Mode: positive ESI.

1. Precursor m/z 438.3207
145.1012[0.05][C11H13+] 159.1168[0.06][C12H15+] 199.1482[0.05][C15H19+] 213.1637[0.08][C16H21+] 245.1536[0.07] 319.2413[0.05][C24H31+] 337.2525[0.07][C24H33O+] 355.2632[1.00][C24H35O2+] 356.2668[0.14] 373.2736[0.25][C24H37O3+]
Annotation?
Best ion formula, uncertain: C25H44NO5+. Eluted at 5.0 min.

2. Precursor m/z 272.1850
76.0395[0.93][C2H6NO2+] 81.0701[0.80][C6H9+] 95.0855[0.98][C7H11+] 137.1324[1.00][C10H17+] 155.1432[0.68][C10H19O+] 161.1324[0.29][C12H17+] 195.1379[0.92][C12H19O2+] 254.1761[0.37][C14H24NO3+] 255.1583[0.44][C14H23O4+] 272.1849[0.65][C14H26NO4+ (precursor)]
What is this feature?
A weak lead: FA 12:1;O amide of glycine, C14H25NO4, [M+H]+. Eluted at 4.8 min.

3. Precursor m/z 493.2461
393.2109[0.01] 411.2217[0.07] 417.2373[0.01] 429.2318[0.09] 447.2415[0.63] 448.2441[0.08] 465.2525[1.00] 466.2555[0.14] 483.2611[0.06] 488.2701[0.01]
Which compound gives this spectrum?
Precursor loses CO to 465.2525, CH2O2 to 447.2415. Tentative formulas, best first: C26H38ClN2O5+ 0.21. Eluted at 5.0 min.

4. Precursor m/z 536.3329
60.0813[0.04] 86.0966[0.15][C5H12N+] 104.1069[0.72][C5H14NO+] 105.1105[0.02] 125.0001[0.06][C2H6O4P+] 184.0733[1.00][C5H15NO4P+] 185.0771[0.03] 500.3147[0.04][C26H47NO6P+] 518.3237[0.15][C26H49NO7P+] 519.3282[0.03]
What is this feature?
A weak lead: LPC 18:2;O, C26H50NO8P, [M+H]+. Eluted at 5.0 min.

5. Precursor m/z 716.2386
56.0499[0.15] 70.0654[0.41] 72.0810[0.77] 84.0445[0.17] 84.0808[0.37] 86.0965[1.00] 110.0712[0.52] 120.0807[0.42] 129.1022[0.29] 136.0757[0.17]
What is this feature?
Fragments with one fitting formula: 136.0757 C8H10NO+, 129.1022 C6H13N2O+, 120.0807 C8H10N+, 110.0712 C5H8N3+, 86.0965 C5H12N+, 84.0808 C5H10N+, 84.0445 C4H6NO+, 72.0810 C4H10N+, 70.0654 C4H8N+, 56.0499 C3H6N+. Eluted at 4.6 min.

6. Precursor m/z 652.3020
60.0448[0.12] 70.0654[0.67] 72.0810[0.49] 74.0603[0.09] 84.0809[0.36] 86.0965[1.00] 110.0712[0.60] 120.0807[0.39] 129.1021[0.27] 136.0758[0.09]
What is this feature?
Fragments with one fitting formula: 136.0758 C8H10NO+, 129.1021 C6H13N2O+, 120.0807 C8H10N+, 110.0712 C5H8N3+, 86.0965 C5H12N+, 84.0809 C5H10N+, 74.0603 C3H8NO+, 72.0810 C4H10N+, 70.0654 C4H8N+, 60.0448 C2H6NO+. Eluted at 4.5 min.

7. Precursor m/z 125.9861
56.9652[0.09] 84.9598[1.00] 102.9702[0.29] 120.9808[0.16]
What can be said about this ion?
Likely calcium adduct ion: CaC3H4NO2+. Eluted at 5.0 min.

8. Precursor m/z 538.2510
97.8596[0.03] 252.2633[0.03] 356.0326[0.03] 490.7656[0.03] 502.2252[0.11][C30H31FN2O4+•] 520.2412[0.18][C30H32F2N3O3+] 531.5607[0.04] 538.2506[1.00][C30H34F2N3O4+ (precursor)]
Which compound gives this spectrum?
Best ion formula, uncertain: C30H34F2N3O4+. A better scan would help confirm this. Eluted at 4.6 min.
Ranked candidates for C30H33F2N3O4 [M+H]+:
CC(C)(O)c1ccc(CN2CCC(c3ccc4ncc(C5CCC(=O)NC5=O)cc4c3F)C(C)(O)C2)cc1F 7%
Cc1cccc(C(F)F)c1Oc1ccc(C(C)(C)O)cc1-c1cn(C)c(=O)c2[nH]c(C(=O)NC(C)(C)C)cc12 4%
not listed 89%

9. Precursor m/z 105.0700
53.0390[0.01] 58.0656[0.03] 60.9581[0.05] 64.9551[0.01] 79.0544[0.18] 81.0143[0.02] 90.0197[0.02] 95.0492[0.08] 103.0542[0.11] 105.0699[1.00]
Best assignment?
Composition C8H9+; not identified further. A better scan would help confirm this. Eluted at 5.1 min.

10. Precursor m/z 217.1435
55.0547[0.20][C4H7+] 83.0856[0.23][C6H11+] 93.0699[0.10][C7H9+] 97.1011[0.82][C7H13+] 107.0855[0.33][C8H11+] 125.0960[1.00][C8H13O+] 135.0804[0.25][C9H11O+] 153.0910[0.22][C9H13O2+] 171.1380[0.11][C10H19O2+] 217.1432[0.32][C11H21O4+ (precursor)]
Best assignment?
Tentatively azelaic acid monoethyl ester, CCOC(=O)CCCCCCCC(=O)O (C11H20O4, [M+H]+). Eluted at 4.6 min.
Ranked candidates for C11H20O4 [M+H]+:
azelaic acid monoethyl ester, CCOC(=O)CCCCCCCC(=O)O 54%
Undecanedioic acid, O=C(O)CCCCCCCCCC(=O)O 3%
not listed 43%

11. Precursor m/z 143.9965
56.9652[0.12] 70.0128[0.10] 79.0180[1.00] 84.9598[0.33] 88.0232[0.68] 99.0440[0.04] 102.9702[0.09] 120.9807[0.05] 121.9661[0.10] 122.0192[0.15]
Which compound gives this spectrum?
Likely inorganic or metal-containing ion. A better scan would help confirm this. Eluted at 4.8 min.

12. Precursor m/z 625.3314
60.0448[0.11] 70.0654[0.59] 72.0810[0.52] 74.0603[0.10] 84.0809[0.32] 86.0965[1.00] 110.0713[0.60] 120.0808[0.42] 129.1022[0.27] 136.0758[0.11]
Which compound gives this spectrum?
Fragments with one fitting formula: 136.0758 C8H10NO+, 129.1022 C6H13N2O+, 120.0808 C8H10N+, 110.0713 C5H8N3+, 86.0965 C5H12N+, 84.0809 C5H10N+, 74.0603 C3H8NO+, 72.0810 C4H10N+, 70.0654 C4H8N+, 60.0448 C2H6NO+. Eluted at 4.5 min.

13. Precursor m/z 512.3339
60.0812[0.05][C3H10N+] 86.0965[0.16][C5H12N+] 104.1069[0.85][C5H14NO+] 105.1101[0.02] 124.9998[0.06][C2H6O4P+] 184.0733[1.00][C5H15NO4P+] 185.0765[0.02] 311.2567[0.02] 494.3240[0.06][C24H49NO7P+] 512.3347[0.20][C24H51NO8P+ (precursor)]
Best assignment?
A weak lead: LPC 16:0;O, C24H50NO8P, [M+H]+. Eluted at 4.8 min.

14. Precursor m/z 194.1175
58.0656[0.20][C3H8N+] 89.0597[0.04] 107.0489[0.03][C7H7O+] 133.0862[0.01] 135.0440[0.54][C8H7O2+] 136.0475[0.02] 170.9732[0.01] 194.1176[1.00][C11H16NO2+ (precursor)]
Annotation?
Tentatively (4-carboxyphenyl)methyl-trimethylazanium, C[N+](C)(C)Cc1ccc(C(=O)O)cc1 (C11H16NO2, [M]+). Eluted at 4.5 min.
Ranked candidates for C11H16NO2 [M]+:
(4-carboxyphenyl)methyl-trimethylazanium, C[N+](C)(C)Cc1ccc(C(=O)O)cc1 58%
(3-carboxyphenyl)methyl-trimethylazanium, C[N+](C)(C)Cc1cccc(C(=O)O)c1 6%
not listed 36%

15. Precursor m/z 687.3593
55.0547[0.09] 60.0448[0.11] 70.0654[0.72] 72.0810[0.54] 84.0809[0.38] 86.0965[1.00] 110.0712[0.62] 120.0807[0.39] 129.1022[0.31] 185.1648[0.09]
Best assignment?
Fragments with one fitting formula: 129.1022 C6H13N2O+, 120.0807 C8H10N+, 110.0712 C5H8N3+, 86.0965 C5H12N+, 84.0809 C5H10N+, 72.0810 C4H10N+, 70.0654 C4H8N+, 60.0448 C2H6NO+, 55.0547 C4H7+. Eluted at 4.4 min.

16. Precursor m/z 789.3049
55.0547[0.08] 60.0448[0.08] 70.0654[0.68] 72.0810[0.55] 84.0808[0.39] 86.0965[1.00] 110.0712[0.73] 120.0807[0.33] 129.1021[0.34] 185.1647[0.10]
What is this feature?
Fragments with one fitting formula: 129.1021 C6H13N2O+, 120.0807 C8H10N+, 110.0712 C5H8N3+, 86.0965 C5H12N+, 84.0808 C5H10N+, 72.0810 C4H10N+, 70.0654 C4H8N+, 60.0448 C2H6NO+, 55.0547 C4H7+. Eluted at 4.4 min.

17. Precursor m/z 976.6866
60.0449[0.11][C2H6NO+] 70.0654[0.48][C4H8N+] 72.0810[0.57][C4H10N+] 84.0444[0.12][C4H6NO+] 84.0808[0.49][C5H10N+] 86.0964[1.00][C5H12N+] 110.0712[0.86][C5H8N3+] 120.0807[0.59][C8H10N+] 129.1023[0.52][C6H13N2O+] 136.0757[0.11][C8H10NO+]
Annotation?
[2M+NH4]+ of C27H45NO6; probably Ala-CA, CC(NC(=O)CCC(C)C1CCC2C3C(O)CC4CC(O)CCC4(C)C3CC(O)C12C)C(=O)O or a near isomer. Class: Steroids and steroid derivatives. Another ion of the same compound would help confirm this. Eluted at 4.8 min.

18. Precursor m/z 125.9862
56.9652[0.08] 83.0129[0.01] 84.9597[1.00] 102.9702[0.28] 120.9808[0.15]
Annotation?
Likely calcium adduct ion: CaC3H4NO2+. Eluted at 4.4 min.

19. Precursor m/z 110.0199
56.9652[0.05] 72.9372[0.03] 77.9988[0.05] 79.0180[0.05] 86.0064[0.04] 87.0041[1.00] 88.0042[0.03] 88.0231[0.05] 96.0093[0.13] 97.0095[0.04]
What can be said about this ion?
Likely magnesium adduct ion: MgC2H4N3O+. A better scan would help confirm this. Eluted at 4.8 min.

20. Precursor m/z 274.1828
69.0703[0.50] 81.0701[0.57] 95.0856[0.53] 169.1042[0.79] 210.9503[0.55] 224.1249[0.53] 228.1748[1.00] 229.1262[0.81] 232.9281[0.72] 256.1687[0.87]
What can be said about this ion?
Best ion formula, uncertain: C17H24NO2+. Some main peaks are unassigned, so the spectrum may be mixed. Eluted at 4.5 min.

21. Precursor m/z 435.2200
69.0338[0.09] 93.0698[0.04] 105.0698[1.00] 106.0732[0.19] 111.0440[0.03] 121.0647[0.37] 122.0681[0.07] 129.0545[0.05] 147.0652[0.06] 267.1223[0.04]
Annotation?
Fragments with one fitting formula: 129.0545 C6H9O3+, 121.0647 C8H9O+, 105.0698 C8H9+, 69.0338 C4H5O+. Eluted at 5.1 min.

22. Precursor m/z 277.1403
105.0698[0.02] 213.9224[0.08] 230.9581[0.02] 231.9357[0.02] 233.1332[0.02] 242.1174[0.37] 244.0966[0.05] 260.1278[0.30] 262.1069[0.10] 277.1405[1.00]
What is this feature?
Composition C14H22NaO4+; not identified further. Another ion of the same compound would help confirm this. Eluted at 4.4 min.

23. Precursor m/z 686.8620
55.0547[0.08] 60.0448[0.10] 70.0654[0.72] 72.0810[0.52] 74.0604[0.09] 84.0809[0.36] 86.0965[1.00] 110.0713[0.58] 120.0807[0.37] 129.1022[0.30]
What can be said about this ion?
Fragments with one fitting formula: 129.1022 C6H13N2O+, 120.0807 C8H10N+, 110.0713 C5H8N3+, 86.0965 C5H12N+, 84.0809 C5H10N+, 74.0604 C3H8NO+, 72.0810 C4H10N+, 70.0654 C4H8N+, 60.0448 C2H6NO+, 55.0547 C4H7+. Eluted at 4.5 min.

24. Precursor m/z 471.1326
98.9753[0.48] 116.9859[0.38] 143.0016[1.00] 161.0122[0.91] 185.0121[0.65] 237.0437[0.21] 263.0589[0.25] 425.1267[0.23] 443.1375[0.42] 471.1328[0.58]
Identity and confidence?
Precursor loses CO to 443.1375, CH2O2 to 425.1267. Tentative formulas, best first: C22H23N4O6S+ 0.19. Eluted at 5.1 min.

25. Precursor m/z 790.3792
69.0338[0.08][C4H5O+] 93.0698[0.03] 105.0698[1.00][C8H9+] 106.0732[0.04] 111.0440[0.03] 121.0647[0.39][C8H9O+] 129.0545[0.05][C6H9O3+] 147.0651[0.07][C6H11O4+] 267.1223[0.06][C14H19O5+] 387.1802[0.11][C22H27O6+]
What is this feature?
Ion C44H56NO12+, likely [2M+NH4]+ of C22H26O6; structure open. Another ion of the same compound would help confirm this. Eluted at 5.1 min.

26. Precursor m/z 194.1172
58.0656[0.16][C3H8N+] 89.0598[0.02] 107.0490[0.02] 135.0440[0.59][C8H7O2+] 136.0470[0.02] 194.1175[1.00][C11H16NO2+ (precursor)]
Identity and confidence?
Tentatively (4-carboxyphenyl)methyl-trimethylazanium, C[N+](C)(C)Cc1ccc(C(=O)O)cc1 (C11H16NO2, [M]+). Eluted at 5.0 min.
Ranked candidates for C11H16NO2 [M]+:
(4-carboxyphenyl)methyl-trimethylazanium, C[N+](C)(C)Cc1ccc(C(=O)O)cc1 58%
(3-carboxyphenyl)methyl-trimethylazanium, C[N+](C)(C)Cc1cccc(C(=O)O)c1 6%
not listed 36%

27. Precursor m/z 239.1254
67.0546[0.04][C5H7+] 89.0598[0.22][C4H9O2+] 95.0855[0.04][C7H11+] 105.0337[0.04][C7H5O+] 109.1011[0.08][C8H13+] 133.0857[0.11][C6H13O3+] 165.0907[0.04][C10H13O2+] 179.1064[0.26][C11H15O2+] 221.1532[0.04] 239.1253[1.00][C11H20NaO4+ (precursor)]
Annotation?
Tentatively Dimethyl azelate, COC(=O)CCCCCCCC(=O)OC (C11H20O4, [M+Na]+). Class: Fatty Acyls. Another ion of the same compound would help confirm this. Eluted at 4.6 min.

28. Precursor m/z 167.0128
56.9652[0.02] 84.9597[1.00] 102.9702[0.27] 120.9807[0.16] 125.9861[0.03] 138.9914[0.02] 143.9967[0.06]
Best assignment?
Likely inorganic or metal-containing ion. Eluted at 4.4 min.

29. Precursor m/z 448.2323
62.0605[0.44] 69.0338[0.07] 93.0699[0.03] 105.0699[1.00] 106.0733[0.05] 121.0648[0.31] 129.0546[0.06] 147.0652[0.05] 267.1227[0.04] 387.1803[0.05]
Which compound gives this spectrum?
Tentative formulas, best first: C24H34NO7+ 0.85. If C24H34NO7+: main product ions: 387.1803 C22H27O6+, 147.0652 C6H11O4+, 129.0546 C6H9O3+, 121.0648 C8H9O+, 105.0699 C8H9+, 69.0338 C4H5O+. Eluted at 5.1 min.

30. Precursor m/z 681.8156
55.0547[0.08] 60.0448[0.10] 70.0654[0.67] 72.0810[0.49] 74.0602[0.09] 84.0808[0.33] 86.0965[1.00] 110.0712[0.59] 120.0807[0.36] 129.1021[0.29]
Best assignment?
Fragments with one fitting formula: 129.1021 C6H13N2O+, 120.0807 C8H10N+, 110.0712 C5H8N3+, 86.0965 C5H12N+, 84.0808 C5H10N+, 74.0602 C3H8NO+, 72.0810 C4H10N+, 70.0654 C4H8N+, 60.0448 C2H6NO+, 55.0547 C4H7+. Eluted at 4.4 min.

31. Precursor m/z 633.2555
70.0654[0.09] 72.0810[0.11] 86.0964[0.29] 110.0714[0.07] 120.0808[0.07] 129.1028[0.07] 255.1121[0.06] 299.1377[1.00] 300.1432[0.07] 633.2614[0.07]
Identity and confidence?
Fragments with one fitting formula: 129.1028 C6H13N2O+, 120.0808 C8H10N+, 110.0714 C5H8N3+, 86.0964 C5H12N+, 72.0810 C4H10N+, 70.0654 C4H8N+. Eluted at 5.0 min.

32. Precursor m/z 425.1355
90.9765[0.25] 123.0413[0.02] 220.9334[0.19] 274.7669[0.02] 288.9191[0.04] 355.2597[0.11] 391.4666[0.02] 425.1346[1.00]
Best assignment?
Best ion formula, uncertain: C22H26KO6+. Another ion of the same compound would help confirm this. Eluted at 5.0 min.

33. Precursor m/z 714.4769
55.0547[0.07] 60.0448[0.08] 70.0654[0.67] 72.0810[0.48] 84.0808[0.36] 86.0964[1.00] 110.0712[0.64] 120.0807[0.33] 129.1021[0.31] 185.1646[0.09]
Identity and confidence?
Fragments with one fitting formula: 129.1021 C6H13N2O+, 120.0807 C8H10N+, 110.0712 C5H8N3+, 86.0964 C5H12N+, 84.0808 C5H10N+, 72.0810 C4H10N+, 70.0654 C4H8N+, 60.0448 C2H6NO+, 55.0547 C4H7+. Eluted at 4.4 min.

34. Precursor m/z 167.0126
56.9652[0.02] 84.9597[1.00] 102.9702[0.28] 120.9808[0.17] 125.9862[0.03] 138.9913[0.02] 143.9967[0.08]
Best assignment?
Likely inorganic or metal-containing ion. Eluted at 4.9 min.
